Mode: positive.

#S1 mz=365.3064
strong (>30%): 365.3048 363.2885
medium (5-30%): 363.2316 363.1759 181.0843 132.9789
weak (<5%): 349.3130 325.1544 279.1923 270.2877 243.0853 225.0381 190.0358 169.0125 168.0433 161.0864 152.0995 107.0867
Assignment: Ion formula probably C23H41O3+. A better scan would help confirm this. Retention time: 7.5 min.

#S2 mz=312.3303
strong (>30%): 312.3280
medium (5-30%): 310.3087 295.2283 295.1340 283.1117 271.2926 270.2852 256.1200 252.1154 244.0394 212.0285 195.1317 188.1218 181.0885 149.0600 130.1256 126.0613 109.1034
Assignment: Ion formula probably C20H42NO+. A better scan would help confirm this. Retention time: 7.9 min.

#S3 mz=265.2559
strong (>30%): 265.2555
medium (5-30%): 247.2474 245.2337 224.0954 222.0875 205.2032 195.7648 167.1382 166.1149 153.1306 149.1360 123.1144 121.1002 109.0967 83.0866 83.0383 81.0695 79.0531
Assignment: Ion formula probably C18H33O+. Retention time: 7.6 min.

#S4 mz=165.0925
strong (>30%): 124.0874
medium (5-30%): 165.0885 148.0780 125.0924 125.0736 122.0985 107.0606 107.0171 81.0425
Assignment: Ion C10H13O2+, likely [M+H]+ of C10H12O2; structure open. A better scan would help confirm this. Retention time: 8.0 min.
Ranked candidates for C10H12O2 [M+H]+: 4-Isopropylbenzoic acid, CC(C)c1ccc(C(=O)O)cc1 0.12 | other 0.88

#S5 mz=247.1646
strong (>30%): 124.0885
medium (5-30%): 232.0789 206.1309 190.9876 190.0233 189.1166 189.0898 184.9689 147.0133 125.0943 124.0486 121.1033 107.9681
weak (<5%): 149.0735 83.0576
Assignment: Ion formula probably C11H23N2O4+. Retention time: 7.8 min.

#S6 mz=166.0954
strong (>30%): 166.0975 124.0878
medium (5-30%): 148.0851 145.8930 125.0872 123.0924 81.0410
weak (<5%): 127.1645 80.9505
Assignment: Losses from the precursor: H2O to 148.0851. Formula: undetermined. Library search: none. Retention time: 7.2 min.

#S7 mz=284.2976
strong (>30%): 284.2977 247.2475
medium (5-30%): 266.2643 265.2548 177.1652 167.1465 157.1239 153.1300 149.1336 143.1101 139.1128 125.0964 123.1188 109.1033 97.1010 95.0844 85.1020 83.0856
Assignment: Composition C18H38NO+; not identified further. Retention time: 7.6 min.

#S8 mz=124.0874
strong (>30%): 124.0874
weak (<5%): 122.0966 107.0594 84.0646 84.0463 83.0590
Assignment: Composition C6H10N3+; not identified further. Retention time: 7.2 min.

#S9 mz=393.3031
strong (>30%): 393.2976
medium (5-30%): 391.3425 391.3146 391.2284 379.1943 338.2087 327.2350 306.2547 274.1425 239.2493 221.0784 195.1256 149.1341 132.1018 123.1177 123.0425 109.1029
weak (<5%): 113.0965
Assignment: Ion formula probably C24H41O4+. A better scan would help confirm this. Retention time: 7.7 min.

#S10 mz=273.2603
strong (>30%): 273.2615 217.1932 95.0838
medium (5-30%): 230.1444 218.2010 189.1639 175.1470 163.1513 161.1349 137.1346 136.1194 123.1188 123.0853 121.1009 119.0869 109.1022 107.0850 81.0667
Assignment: Tentative formulas, best first: C20H33+ 0.64. If C20H33+: fragment formulas: 217.1932 C16H25+, 189.1639 C14H21+, 175.1470 C13H19+, 121.1009 C9H13+, 119.0869 C9H11+, 109.1022 C8H13+, 107.0850 C8H11+, 95.0838 C7H11+. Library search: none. Retention time: 7.3 min.

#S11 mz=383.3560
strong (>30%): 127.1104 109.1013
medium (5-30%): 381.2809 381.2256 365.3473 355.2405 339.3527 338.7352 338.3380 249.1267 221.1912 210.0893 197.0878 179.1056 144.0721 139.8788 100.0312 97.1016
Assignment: Ion formula probably C24H47O3+. Retention time: 7.7 min.
Fragment ions: m/z 127.1104 C8H15O+ | m/z 109.1013 C8H13+ | m/z 97.1016 C7H13+

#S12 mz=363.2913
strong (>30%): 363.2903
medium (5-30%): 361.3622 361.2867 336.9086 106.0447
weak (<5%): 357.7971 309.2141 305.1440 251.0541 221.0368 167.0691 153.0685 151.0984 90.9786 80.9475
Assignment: Ion formula probably C21H40NaO3+. This ion alone may not settle the call. Retention time: 7.5 min.

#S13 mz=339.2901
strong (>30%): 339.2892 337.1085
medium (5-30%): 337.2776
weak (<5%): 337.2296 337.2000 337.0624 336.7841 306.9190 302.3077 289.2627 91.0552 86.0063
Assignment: Ion formula probably C21H39O3+. A better scan would help confirm this. Retention time: 7.4 min.

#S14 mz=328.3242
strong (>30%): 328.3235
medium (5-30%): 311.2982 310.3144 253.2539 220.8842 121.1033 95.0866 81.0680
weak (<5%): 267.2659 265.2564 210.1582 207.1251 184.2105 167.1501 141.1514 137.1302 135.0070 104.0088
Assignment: Composition C20H42NO2+; not identified further. Retention time: 7.3 min.

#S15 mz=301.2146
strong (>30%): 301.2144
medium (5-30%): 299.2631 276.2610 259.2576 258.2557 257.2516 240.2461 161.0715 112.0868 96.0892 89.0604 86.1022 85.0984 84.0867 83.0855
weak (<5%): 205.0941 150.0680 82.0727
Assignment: Ion formula probably C20H29O2+. A better scan would help confirm this. Retention time: 7.5 min.

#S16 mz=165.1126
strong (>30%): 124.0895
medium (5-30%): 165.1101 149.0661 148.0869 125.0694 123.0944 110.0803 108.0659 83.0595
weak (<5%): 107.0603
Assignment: Ion formula probably C8H13N4+. A better scan would help confirm this. Some main peaks are unassigned, so the spectrum may be mixed. Retention time: 7.8 min.

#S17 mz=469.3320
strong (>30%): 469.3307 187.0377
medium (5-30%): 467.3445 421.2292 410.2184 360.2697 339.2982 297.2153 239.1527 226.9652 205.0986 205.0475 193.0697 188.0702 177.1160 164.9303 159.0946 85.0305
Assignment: Ion formula probably C30H45O4+. A better scan would help confirm this. Retention time: 7.4 min.

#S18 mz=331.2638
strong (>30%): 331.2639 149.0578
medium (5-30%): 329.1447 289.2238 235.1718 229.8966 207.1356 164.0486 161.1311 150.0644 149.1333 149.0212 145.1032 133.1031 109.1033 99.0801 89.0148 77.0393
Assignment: Composition C22H35O2+; not identified further. A better scan would help confirm this. Retention time: 7.2 min.

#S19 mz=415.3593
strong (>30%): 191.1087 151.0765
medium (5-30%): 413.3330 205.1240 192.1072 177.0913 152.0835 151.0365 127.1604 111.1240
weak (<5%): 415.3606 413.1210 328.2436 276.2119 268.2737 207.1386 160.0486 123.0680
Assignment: Ion formula probably C28H47O2+. A better scan would help confirm this. Retention time: 7.7 min.
Ranked candidates for C28H46O2 [M+H]+: CC(C)=CCCC(C)CCCC(C)CCCC1(C)CCc2cc(O)c(C)c(C)c2O1 0.10 | CC(=CCCC(C)CCCC1(C)CCc2cc(O)c(C)c(C)c2O1)CCCC(C)C 0.06 | dehydro-gamma-tocopherol, Cc1c(O)cc2c(c1C)OC(C)(CCCC(C)CCCC(C)CCCC(C)C)C=C2 0.06 | CC(=CCCC1(C)CCc2cc(O)c(C)c(C)c2O1)CCCC(C)CCCC(C)C 0.05 | CC(=CCCC(C)CCCC1(C)CCc2c(C)c(O)cc(C)c2O1)CCCC(C)C 0.05 | other 0.68
Fragment ions: m/z 415.3606 C28H47O2+ (precursor) | m/z 207.1386 C13H19O2+ | m/z 205.1240 C13H17O2+ | m/z 191.1087 C12H15O2+ | m/z 177.0913 C11H13O2+ | m/z 151.0765 C9H11O2+

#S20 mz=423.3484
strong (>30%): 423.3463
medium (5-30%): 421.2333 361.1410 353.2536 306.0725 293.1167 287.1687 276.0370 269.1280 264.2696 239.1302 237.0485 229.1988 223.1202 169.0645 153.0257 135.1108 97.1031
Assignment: Composition C24H48NaO4+; not identified further. This ion alone may not settle the call. Retention time: 7.7 min.

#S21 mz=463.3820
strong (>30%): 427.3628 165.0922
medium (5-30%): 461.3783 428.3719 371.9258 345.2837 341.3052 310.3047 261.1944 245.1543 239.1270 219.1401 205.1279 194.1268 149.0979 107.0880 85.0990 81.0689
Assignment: Ion formula probably C29H51O4+. Retention time: 7.3 min.

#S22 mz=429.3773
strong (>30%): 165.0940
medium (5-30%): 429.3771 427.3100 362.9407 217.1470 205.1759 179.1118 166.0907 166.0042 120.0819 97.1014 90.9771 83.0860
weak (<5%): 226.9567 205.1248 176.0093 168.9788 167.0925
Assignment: Ion formula probably C29H49O2+. A better scan would help confirm this. Some main peaks are unassigned, so the spectrum may be mixed. Retention time: 8.0 min.

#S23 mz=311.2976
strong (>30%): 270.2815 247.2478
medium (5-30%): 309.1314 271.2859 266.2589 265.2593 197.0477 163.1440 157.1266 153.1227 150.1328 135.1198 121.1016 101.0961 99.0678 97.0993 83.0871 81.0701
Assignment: Composition C20H39O2+; not identified further. A better scan would help confirm this. Some main peaks are unassigned, so the spectrum may be mixed. Retention time: 7.5 min.

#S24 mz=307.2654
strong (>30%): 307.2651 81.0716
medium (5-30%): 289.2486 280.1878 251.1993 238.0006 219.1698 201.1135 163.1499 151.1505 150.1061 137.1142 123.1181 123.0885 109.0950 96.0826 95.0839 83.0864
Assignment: Composition C20H35O2+; not identified further. Retention time: 7.4 min.

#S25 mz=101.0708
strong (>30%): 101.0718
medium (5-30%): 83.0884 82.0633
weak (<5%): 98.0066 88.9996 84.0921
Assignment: Ion formula probably C4H9N2O+. Retention time: 7.8 min.

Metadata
Organism: Homo sapiens
Acquired on: impact
Preparation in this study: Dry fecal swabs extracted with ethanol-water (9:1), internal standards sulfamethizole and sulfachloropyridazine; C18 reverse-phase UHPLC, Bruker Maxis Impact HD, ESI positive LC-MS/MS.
Sample: time: day 24; material: feces; clinical group: healthy; method: C18 reverse phase, ESI positive, Maxis Impact HD; extract: ethanol-water (9:1)
Study: Malawi Legume Study
Keywords: Stool, metabolomics
